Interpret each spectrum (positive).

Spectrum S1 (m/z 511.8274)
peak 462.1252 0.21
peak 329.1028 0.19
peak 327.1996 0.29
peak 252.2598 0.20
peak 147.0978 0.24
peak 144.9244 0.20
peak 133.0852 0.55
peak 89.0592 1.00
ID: No confident match or formula. The spectrum may be mixed. Retention time: 1.1 min. CE 35.

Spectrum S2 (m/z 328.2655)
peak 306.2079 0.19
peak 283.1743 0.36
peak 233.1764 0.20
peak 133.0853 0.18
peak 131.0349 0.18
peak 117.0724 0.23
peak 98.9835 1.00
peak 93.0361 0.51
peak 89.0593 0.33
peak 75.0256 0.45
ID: Not annotated. The spectrum may be mixed. Retention time: 1.2 min. CE 35.

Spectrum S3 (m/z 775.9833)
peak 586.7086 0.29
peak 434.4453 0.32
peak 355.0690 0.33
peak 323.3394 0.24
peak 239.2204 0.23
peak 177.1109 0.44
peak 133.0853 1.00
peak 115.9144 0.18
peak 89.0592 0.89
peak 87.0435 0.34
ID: Unknown. The spectrum may be mixed. Retention time: 1.5 min. CE 35.

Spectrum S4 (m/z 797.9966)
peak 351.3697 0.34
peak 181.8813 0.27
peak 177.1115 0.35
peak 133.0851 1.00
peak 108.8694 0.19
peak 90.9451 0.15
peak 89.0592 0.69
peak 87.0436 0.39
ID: No annotation. The spectrum may be mixed. Retention time: 1.5 min. CE 35.

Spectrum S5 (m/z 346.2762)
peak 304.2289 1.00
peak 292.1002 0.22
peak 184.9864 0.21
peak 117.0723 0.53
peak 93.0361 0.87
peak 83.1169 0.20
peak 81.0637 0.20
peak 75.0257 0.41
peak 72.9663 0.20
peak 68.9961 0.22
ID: Ranked ion formulas (unconfirmed): C19H40NO2S+ (score 0.13, explains 48%). Precursor loses C3H6 to 304.2289. Retention time: 1.5 min. CE 35.

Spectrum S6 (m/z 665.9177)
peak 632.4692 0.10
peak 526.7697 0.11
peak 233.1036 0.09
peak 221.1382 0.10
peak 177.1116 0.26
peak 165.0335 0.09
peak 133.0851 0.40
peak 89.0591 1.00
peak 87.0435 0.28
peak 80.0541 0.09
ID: Not annotated. The spectrum may be mixed. Retention time: 1.5 min. CE 35.

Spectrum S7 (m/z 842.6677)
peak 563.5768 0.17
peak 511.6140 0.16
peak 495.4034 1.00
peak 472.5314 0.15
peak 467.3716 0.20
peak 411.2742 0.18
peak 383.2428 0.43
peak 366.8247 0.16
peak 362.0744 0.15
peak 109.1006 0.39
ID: No annotation. Retention time: 1.6 min. CE 35.

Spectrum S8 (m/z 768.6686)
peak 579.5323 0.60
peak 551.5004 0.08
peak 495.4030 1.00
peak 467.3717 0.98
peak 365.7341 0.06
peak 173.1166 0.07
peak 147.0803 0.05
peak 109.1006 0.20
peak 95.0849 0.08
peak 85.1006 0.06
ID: Tentative composition C46H90NO7+. Retention time: 1.6 min. CE 35.
Peak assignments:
- m/z 85.1006 C6H13+
- m/z 95.0849 C7H11+
- m/z 109.1006 C8H13+
- m/z 147.0803 C10H11O+
- m/z 173.1166 C9H17O3+
- m/z 467.3717 C28H51O5+
- m/z 495.4030 C30H55O5+
- m/z 551.5004 C35H67O4+
- m/z 579.5323 C37H71O4+ (loss of C9H19NO3)

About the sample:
Source: Homo sapiens
Mass spectrometer: Obitrap ID-X Tribrid
This injection: time: 790 days post-mortem; method: HILIC, positive ESI, metabolomics; material: tibial bone; decomposition stage: Skeletonised; clinical group: deceased body donor
Dataset: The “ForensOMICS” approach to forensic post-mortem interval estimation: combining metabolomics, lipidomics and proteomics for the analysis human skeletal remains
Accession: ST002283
